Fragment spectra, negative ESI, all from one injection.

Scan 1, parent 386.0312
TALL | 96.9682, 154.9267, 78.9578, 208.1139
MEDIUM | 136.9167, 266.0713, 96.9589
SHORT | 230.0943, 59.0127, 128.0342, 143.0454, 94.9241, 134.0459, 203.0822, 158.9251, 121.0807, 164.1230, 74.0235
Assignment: By mass alone: 143.0454 C5H7N2O3-, 128.0342 C5H6NO3-, 59.0127 C2H3O2-. Formula: undetermined. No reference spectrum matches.

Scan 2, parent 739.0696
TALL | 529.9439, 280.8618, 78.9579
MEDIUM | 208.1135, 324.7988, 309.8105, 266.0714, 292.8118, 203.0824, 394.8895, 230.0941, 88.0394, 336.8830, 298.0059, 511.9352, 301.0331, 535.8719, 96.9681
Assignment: By mass alone: 88.0394 C3H6NO2-. Formula: undetermined. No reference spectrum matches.

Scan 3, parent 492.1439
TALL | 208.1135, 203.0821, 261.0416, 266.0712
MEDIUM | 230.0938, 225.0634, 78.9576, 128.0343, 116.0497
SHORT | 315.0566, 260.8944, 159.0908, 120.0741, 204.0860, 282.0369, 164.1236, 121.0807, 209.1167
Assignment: By mass alone: 128.0343 C5H6NO3-, 116.0497 C8H6N-. Formula: undetermined. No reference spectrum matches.

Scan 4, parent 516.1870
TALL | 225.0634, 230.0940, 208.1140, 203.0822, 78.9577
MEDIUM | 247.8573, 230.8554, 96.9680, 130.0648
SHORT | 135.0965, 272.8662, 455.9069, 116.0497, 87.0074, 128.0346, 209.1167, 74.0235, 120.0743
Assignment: By mass alone: 130.0648 C9H8N-, 128.0346 C5H6NO3-, 116.0497 C8H6N-, 87.0074 C3H3O3-, 74.0235 C2H4NO2-. Formula: undetermined. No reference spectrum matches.

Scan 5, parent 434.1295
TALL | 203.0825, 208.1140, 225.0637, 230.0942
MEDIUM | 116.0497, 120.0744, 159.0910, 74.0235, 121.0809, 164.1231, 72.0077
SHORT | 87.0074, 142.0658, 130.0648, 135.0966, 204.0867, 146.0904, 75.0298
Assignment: By mass alone: 159.0910 C10H11N2-, 142.0658 C10H8N-, 130.0648 C9H8N-, 116.0497 C8H6N-, 87.0074 C3H3O3-, 74.0235 C2H4NO2-. Formula: undetermined. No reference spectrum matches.

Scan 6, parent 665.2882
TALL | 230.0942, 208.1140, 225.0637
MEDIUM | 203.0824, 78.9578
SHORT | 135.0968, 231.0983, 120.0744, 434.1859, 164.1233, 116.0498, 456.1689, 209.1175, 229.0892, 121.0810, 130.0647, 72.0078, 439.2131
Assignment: By mass alone: 130.0647 C9H8N-, 116.0498 C8H6N-. Formula: undetermined. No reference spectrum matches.

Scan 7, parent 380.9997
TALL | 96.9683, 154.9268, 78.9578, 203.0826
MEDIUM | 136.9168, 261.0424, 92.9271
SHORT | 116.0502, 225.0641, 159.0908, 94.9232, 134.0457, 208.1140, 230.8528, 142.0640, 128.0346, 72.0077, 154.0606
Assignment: By mass alone: 159.0908 C10H11N2-, 116.0502 C8H6N-. Formula: undetermined. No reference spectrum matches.

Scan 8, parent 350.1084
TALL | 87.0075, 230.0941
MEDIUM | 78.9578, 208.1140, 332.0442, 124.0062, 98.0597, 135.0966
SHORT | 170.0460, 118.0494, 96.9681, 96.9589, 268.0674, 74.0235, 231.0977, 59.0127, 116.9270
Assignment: Likely formula C13H21NO10 ([M-H]-, ion C13H20NO10-). Some main peaks are unassigned, so the spectrum may be mixed.

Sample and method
Source given for the study: Rattus norvegicus
Instrument: Thermo Q Exactive HF-X Orbitrap
Method: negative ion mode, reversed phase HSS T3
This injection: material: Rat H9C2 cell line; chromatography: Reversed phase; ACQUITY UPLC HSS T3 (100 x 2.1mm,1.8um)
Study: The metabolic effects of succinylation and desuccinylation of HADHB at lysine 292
